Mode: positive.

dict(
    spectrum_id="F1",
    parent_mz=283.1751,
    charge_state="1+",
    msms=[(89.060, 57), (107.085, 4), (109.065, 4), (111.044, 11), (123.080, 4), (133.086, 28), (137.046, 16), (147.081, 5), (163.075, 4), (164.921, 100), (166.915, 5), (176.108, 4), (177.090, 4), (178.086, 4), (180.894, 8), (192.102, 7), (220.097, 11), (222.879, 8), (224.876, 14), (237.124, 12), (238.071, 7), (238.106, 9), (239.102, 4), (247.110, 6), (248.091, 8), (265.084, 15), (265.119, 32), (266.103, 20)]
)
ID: By mass alone: 137.046 C5H5N4O+, 133.086 C6H13O3+, 89.060 C4H9O2+. RT 0.7 min.

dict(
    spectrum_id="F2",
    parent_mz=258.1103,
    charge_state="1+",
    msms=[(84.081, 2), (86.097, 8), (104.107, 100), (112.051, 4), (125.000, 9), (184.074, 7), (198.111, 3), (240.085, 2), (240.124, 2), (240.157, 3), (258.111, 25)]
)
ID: By mass alone: 104.107 C5H14NO+, 86.097 C5H12N+. Formula candidates: C8H21NO6P+, score 0.40. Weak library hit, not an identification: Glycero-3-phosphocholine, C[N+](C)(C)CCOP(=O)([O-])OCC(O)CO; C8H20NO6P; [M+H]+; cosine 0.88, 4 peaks. RT 0.7 min.

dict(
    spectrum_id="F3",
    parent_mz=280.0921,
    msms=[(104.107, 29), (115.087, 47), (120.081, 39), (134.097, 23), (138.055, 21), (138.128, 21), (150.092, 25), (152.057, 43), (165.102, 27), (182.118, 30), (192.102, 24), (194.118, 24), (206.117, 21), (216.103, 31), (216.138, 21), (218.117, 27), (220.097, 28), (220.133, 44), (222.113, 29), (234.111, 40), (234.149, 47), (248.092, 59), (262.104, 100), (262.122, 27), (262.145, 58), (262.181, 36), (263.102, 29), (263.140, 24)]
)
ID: Composition C8H20NNaO6P+; not identified further. This ion alone may not settle the call. RT 0.7 min.

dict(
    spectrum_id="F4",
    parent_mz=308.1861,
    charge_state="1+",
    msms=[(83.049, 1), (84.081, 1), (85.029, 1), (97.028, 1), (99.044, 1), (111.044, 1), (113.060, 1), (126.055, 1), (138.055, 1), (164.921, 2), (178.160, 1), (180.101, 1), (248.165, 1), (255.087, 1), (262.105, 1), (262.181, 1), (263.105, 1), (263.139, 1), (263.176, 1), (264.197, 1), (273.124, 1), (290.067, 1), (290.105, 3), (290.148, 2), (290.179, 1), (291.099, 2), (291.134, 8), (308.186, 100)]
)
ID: Ion formula probably C17H26NO4+. This scan alone may not settle the call. RT 0.7 min.

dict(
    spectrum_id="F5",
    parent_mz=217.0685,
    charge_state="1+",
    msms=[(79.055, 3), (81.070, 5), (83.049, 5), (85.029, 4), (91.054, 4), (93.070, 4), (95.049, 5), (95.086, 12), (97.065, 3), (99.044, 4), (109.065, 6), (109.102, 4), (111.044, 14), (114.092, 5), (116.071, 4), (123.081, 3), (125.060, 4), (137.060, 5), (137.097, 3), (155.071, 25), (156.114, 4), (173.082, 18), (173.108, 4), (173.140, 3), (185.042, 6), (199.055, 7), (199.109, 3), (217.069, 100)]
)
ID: Likely formula C7H14O6 ([M+Na]+, ion C7H14NaO6+). RT 0.8 min.

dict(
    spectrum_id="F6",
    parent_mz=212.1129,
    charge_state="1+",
    msms=[(85.029, 100, "C4H5O2+"), (87.044, 7, "C4H7O2+"), (89.060, 21, "C4H9O2+"), (91.039, 41, "C3H7O3+"), (97.029, 35, "C5H5O2+"), (99.044, 19, "C5H7O2+"), (109.028, 5, "C6H5O2+"), (115.039, 5, "C5H7O3+ (loss of C2H11NO3)"), (117.055, 5, "C5H9O3+ (loss of C2H9NO3)"), (124.039, 9), (124.076, 5), (126.128, 5), (127.039, 76, "C6H7O3+ (loss of CH11NO3)"), (127.087, 5), (129.055, 5, "C6H9O3+ (loss of CH9NO3)"), (133.086, 10, "C6H13O3+ (loss of CH5NO3)"), (141.054, 5, "C7H9O3+ (loss of H9NO3)"), (141.139, 5), (145.050, 70, "C6H9O4+ (loss of CH9NO2)"), (152.071, 6), (159.065, 14, "C7H11O4+ (loss of 2 H2O + NH3)"), (163.060, 27, "C6H11O5+ (loss of CH7NO)"), (177.076, 8, "C7H13O5+ (loss of H2O + NH3)"), (194.044, 7), (194.080, 10), (194.118, 5), (195.104, 4), (195.123, 14)]
)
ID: Tentatively Methyl beta-galactoside, COC1OC(CO)C(O)C(O)C1O or a related isomer (C7H14O6, [M+NH4]+). Estimated probability 0.64. RT 0.8 min.
Structure candidates for C7H14O6 [M+NH4]+, most likely first: Methyl beta-galactoside, COC1OC(CO)C(O)C(O)C1O (18%) | not listed (82%)

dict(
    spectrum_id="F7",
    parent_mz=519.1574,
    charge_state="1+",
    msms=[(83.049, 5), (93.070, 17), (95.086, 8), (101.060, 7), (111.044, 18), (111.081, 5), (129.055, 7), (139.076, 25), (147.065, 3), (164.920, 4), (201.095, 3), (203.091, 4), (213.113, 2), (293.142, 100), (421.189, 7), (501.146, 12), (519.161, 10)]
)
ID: Losses from the precursor: H2O to 501.146. By mass alone: 139.076 C8H11O2+, 129.055 C6H9O3+, 111.081 C7H11O+, 111.044 C6H7O2+, 101.060 C5H9O2+, 95.086 C7H11+, 93.070 C7H9+. RT 0.7 min.

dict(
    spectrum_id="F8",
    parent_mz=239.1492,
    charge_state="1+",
    msms=[(89.060, 100, "C4H9O2+"), (133.086, 44, "C6H13O3+"), (151.097, 3), (177.113, 4), (180.895, 4), (193.098, 2), (195.126, 2), (221.093, 4), (221.129, 2)]
)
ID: [M+H]+ of C10H22O6, probably pentaethylene glycol, OCCOCCOCCOCCOCCO. Estimated probability 0.84. RT 0.7 min.
Structure candidates for C10H22O6 [M+H]+, most likely first: pentaethylene glycol, OCCOCCOCCOCCOCCO (84%) | not listed (16%)

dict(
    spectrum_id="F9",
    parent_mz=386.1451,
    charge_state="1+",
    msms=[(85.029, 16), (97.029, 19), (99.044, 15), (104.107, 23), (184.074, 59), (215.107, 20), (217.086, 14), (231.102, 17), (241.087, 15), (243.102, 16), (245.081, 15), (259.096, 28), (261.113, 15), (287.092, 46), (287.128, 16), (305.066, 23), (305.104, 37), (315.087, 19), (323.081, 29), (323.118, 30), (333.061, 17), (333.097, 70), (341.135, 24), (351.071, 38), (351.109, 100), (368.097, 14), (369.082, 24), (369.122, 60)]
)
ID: Losses from the precursor: H2O + NH3 to 351.109. By mass alone: 104.107 C5H14NO+, 99.044 C5H7O2+, 97.029 C5H5O2+, 85.029 C4H5O2+. RT 0.8 min.

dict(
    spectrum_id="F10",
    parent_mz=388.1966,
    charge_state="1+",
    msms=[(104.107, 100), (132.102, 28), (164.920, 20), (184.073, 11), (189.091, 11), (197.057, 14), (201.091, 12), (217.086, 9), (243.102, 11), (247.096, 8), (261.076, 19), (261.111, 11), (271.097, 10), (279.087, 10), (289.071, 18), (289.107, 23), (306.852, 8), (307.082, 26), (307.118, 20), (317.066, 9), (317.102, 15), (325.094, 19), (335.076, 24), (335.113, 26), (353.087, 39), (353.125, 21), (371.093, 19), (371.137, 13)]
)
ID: Ion formula probably C18H30NO8+. This spectrum alone may not be enough to confirm it. RT 0.7 min.

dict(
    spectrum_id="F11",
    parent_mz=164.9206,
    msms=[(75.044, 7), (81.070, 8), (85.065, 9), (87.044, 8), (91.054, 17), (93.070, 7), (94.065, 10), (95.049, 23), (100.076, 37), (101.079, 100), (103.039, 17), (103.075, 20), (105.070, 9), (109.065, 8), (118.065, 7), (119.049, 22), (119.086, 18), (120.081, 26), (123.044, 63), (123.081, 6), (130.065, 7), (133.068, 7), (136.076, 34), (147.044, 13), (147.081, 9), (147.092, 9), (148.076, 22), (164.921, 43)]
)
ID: No annotation. RT 0.7 min.

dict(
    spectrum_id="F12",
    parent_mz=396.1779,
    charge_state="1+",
    msms=[(86.097, 15, "C5H12N+"), (93.070, 2), (104.107, 31, "C5H14NO+"), (125.000, 6, "C2H6O4P+"), (164.921, 4), (184.074, 100, "C5H15NO4P+"), (378.164, 3), (396.174, 13)]
)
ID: A weak lead: LPC 8:2;O, C16H30NO8P, [M+H]+. Estimated probability 0.78. RT 0.7 min.

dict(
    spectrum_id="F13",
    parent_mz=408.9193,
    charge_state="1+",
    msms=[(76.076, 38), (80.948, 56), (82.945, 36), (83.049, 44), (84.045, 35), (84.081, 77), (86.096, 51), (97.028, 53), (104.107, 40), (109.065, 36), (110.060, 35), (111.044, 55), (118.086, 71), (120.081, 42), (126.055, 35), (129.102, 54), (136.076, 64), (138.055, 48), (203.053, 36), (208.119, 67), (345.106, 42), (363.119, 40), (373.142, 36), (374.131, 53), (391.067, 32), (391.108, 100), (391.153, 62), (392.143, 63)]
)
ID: Likely inorganic or metal-containing ion. This scan alone may not settle the call. Estimated probability 0.78. RT 0.6 min.

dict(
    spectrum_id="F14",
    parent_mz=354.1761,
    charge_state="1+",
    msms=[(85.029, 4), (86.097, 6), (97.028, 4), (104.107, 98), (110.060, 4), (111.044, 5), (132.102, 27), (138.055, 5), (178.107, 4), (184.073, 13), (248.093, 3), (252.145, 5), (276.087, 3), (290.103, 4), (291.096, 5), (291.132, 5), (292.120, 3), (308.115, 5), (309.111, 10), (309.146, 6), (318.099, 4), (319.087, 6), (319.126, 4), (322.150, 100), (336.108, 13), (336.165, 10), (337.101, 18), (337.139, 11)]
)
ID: Losses from the precursor: H2O to 336.165, CH4O to 322.150. Formula candidates: C14H28NO9+, score 0.83. If C14H28NO9+: main product ions: 336.165 C14H26NO8+, 322.150 C13H24NO8+, 252.145 C10H22NO6+, 138.055 C7H8NO2+, 132.102 C6H14NO2+, 111.044 C6H7O2+, 110.060 C6H8NO+, 104.107 C5H14NO+, 86.097 C5H12N+, 85.029 C4H5O2+. RT 0.8 min.

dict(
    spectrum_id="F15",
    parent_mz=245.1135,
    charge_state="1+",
    msms=[(80.948, 2), (82.945, 2), (100.112, 2, "C6H14N+"), (110.060, 1), (119.086, 1, "C9H11+"), (126.896, 1), (137.071, 2, "C7H9N2O+"), (144.066, 1, "C6H10NO3+"), (147.081, 1), (150.079, 1), (151.087, 1, "C8H11N2O+ (loss of C2H6O4)"), (163.087, 1), (164.920, 2), (165.091, 1), (170.081, 1, "C8H12NO3+ (loss of C2H5NO2)"), (184.085, 1), (185.092, 1, "C8H13N2O3+ (loss of C2H4O2)"), (186.100, 19), (197.092, 1, "C9H13N2O3+ (loss of CH4O2)"), (199.108, 2, "C9H15N2O3+ (loss of CH2O2)"), (203.104, 1), (209.093, 4, "C10H13N2O3+ (loss of 2 H2O)"), (209.165, 1), (227.103, 2, "C10H15N2O4+ (loss of H2O)"), (228.087, 1), (230.090, 14, "C9H14N2O5+•"), (245.113, 100, "precursor")]
)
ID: [M+H]+ of C10H16N2O5, probably Palythine, COC1=C(NCC(=O)O)CC(O)(CO)CC1=N. Estimated probability 0.77. RT 0.7 min.
Structure candidates for C10H16N2O5 [M+H]+, most likely first: Palythine, COC1=C(NCC(=O)O)CC(O)(CO)CC1=N (77%) | not listed (23%)

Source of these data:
Source given for the study: Ocean Environmental Samples
Acquired on: Q Exactive
Run details: method: Q Exactive
Study: 220420 EcoHABMBARI0421 EnvMetabOrbi
Tags: Ocean
Repository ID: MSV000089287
